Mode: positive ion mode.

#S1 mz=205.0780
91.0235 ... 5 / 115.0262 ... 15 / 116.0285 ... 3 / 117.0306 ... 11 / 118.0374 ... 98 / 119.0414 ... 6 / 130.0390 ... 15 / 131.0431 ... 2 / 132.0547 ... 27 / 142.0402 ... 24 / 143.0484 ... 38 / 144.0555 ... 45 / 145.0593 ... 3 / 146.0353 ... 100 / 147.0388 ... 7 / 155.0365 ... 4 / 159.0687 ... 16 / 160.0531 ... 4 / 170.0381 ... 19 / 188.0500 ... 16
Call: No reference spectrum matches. Formula: undetermined. Precursor loses NH3 to 188.0500. Eluted at 54 s.

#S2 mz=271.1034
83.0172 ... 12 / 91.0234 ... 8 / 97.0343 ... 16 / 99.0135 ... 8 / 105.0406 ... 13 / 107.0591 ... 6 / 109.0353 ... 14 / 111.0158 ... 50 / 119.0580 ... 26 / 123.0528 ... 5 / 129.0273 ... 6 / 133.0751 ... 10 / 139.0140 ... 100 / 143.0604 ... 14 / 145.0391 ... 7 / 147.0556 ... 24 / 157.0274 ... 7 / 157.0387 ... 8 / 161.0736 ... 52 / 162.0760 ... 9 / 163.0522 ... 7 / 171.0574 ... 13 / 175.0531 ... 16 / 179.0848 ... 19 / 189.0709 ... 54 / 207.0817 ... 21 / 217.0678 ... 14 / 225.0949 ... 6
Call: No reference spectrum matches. Formula: undetermined. By mass alone: 143.0604 C9H7N2+, 139.0140 C5H3N2O3+. Eluted at 154 s.

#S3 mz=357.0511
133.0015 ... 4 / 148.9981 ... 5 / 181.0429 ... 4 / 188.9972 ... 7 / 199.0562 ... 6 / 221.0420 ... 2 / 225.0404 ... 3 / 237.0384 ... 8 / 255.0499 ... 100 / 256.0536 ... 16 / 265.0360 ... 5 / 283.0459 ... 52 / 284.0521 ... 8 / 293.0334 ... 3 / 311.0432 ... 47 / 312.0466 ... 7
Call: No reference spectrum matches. Tentative formulas, best first: C12H13N4O7S+ (83% of fragment height). If right, neutral C12H12N4O7S, [M+H]+. Under C12H13N4O7S+: fragment formulas: 311.0432 C11H11N4O5S+, 188.9972 C5H5N2O4S+. Eluted at 182 s.

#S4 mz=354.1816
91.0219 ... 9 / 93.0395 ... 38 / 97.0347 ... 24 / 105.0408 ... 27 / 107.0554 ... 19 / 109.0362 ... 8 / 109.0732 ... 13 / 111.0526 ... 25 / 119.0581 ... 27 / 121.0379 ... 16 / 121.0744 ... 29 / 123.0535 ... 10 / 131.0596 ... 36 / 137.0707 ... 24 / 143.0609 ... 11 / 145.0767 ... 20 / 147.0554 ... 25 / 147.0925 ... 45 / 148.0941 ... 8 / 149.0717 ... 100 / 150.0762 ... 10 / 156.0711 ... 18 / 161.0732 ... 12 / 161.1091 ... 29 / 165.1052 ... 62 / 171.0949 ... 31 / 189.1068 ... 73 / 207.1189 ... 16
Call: Likely formula C20H23N3O3 ([M+H]+, ion C20H24N3O3+). Much of the strong signal is not assigned to this ion. Eluted at 204 s.

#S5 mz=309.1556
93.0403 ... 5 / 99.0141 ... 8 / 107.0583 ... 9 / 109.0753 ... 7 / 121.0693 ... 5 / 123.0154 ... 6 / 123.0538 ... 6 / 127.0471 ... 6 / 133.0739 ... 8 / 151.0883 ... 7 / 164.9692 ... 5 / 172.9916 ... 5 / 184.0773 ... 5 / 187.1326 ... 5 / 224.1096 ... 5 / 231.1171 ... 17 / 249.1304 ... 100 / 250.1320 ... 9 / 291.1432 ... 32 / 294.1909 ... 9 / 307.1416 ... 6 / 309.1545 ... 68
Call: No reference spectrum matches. Formula: undetermined. Precursor loses H2O to 291.1432. By mass alone: 109.0753 C6H9N2+. Eluted at 208 s.

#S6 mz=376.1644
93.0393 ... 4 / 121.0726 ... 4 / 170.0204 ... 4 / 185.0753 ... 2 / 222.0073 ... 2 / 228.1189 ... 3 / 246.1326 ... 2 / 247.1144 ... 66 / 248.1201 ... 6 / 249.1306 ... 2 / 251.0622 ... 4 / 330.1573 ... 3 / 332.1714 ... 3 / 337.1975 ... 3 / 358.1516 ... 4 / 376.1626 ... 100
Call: Best ion formula, uncertain: C20H23N3NaO3+. This ion alone may not settle the call. Eluted at 211 s.

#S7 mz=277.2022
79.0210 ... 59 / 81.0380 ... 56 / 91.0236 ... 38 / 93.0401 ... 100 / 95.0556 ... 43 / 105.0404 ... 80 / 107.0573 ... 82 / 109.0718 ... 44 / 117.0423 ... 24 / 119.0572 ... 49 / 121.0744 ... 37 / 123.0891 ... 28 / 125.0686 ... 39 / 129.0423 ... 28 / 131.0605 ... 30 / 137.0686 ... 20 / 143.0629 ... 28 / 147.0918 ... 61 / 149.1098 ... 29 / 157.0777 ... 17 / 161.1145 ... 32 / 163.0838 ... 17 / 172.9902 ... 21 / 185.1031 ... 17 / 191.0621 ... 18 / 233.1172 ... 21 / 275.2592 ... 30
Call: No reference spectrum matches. Formula: undetermined. By mass alone: 147.0918 C9H11N2+, 131.0605 C8H7N2+. Eluted at 263 s.

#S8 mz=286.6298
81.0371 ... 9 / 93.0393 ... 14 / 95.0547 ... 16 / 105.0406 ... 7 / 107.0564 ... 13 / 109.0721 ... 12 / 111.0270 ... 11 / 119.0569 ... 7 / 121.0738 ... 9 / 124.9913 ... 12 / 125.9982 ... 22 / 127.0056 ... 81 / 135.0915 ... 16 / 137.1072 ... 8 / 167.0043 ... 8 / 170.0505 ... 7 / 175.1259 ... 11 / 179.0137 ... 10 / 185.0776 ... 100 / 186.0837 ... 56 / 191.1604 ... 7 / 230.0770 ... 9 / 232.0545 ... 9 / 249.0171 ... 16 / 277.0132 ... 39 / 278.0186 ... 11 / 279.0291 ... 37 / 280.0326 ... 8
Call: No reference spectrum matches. Formula: undetermined. Eluted at 265 s.

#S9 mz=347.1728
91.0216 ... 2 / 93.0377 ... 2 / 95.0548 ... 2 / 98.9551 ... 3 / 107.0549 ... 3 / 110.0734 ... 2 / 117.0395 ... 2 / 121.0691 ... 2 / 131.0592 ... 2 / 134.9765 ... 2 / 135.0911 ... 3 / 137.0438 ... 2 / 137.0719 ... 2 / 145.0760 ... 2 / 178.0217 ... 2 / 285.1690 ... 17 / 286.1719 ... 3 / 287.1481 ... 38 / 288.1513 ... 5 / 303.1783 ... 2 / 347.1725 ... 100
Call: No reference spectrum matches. Formula: undetermined. By mass alone: 145.0760 C9H9N2+, 135.0911 C8H11N2+. Eluted at 266 s.

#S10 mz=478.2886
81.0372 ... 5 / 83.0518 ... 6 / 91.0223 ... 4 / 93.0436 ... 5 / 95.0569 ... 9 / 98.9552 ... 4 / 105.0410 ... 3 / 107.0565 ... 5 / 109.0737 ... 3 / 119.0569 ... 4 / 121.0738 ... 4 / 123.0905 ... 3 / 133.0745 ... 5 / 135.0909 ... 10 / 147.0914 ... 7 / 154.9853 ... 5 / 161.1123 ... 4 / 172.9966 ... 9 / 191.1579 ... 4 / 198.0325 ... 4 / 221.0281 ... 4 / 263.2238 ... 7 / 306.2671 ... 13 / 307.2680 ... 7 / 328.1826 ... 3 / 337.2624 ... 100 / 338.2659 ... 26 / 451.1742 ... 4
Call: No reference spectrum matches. Formula: undetermined. By mass alone: 147.0914 C9H11N2+, 135.0909 C8H11N2+. Eluted at 291 s.

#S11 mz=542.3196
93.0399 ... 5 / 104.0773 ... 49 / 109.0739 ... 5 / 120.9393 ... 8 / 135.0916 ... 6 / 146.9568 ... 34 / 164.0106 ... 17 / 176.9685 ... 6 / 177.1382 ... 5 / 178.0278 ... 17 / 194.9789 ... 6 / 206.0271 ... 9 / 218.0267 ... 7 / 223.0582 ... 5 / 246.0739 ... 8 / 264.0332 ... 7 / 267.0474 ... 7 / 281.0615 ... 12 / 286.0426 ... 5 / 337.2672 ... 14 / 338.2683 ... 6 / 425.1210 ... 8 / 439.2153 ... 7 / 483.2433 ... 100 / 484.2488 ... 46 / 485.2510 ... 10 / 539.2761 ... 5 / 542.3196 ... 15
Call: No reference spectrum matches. Formula: undetermined. Precursor loses C3H9N to 483.2433. By mass alone: 135.0916 C8H11N2+. Eluted at 293 s.

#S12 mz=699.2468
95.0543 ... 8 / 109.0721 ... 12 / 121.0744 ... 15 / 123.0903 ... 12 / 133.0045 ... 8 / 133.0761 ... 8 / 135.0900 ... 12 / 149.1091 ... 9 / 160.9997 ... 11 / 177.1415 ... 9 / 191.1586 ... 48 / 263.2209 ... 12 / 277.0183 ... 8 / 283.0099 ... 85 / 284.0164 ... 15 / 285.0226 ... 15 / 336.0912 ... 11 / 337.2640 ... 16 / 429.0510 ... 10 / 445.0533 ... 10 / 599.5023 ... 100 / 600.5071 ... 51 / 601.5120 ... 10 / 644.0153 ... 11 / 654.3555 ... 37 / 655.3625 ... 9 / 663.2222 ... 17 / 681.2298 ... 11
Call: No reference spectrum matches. Formula: undetermined. Precursor loses 2 H2O to 663.2222. By mass alone: 133.0761 C8H9N2+. Eluted at 296 s.

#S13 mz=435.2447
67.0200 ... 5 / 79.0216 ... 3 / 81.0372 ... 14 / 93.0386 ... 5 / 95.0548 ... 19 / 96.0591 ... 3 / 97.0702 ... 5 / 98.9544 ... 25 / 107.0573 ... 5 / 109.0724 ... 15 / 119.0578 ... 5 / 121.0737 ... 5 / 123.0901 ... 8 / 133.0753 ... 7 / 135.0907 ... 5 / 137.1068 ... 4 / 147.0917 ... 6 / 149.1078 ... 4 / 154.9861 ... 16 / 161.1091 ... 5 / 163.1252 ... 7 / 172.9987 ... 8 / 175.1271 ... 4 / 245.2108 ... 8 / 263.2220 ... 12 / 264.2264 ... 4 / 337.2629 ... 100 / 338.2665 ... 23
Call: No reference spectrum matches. Formula: undetermined. By mass alone: 147.0917 C9H11N2+, 133.0753 C8H9N2+. Eluted at 300 s.

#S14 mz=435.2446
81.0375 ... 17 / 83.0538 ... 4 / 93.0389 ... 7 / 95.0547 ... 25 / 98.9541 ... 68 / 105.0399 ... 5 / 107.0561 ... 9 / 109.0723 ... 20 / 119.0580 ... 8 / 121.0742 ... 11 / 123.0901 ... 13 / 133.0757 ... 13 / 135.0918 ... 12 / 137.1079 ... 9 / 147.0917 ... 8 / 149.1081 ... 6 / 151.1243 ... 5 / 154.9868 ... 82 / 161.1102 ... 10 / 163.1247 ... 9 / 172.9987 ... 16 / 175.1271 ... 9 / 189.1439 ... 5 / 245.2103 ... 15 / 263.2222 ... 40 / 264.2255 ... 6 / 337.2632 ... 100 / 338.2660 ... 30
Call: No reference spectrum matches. Formula: undetermined. By mass alone: 147.0917 C9H11N2+, 137.1079 C8H13N2+, 135.0918 C8H11N2+, 133.0757 C8H9N2+. Eluted at 304 s.

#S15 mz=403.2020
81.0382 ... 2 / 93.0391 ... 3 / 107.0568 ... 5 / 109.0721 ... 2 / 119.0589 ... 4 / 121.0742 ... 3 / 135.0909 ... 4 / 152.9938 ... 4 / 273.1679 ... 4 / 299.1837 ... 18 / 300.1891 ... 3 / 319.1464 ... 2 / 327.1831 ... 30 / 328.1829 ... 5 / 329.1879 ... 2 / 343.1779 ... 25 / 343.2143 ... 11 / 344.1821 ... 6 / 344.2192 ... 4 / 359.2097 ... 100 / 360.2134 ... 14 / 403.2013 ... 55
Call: Best ion formula, uncertain: C25H27N2O3+. A better scan would help confirm this. Eluted at 307 s.

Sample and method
Source: Chroogomphus vinicolor
Acquired on: impact HD
Sample: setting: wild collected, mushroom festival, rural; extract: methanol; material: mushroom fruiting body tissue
Project: Mount Pisgah Mushrooms 2019 Samples
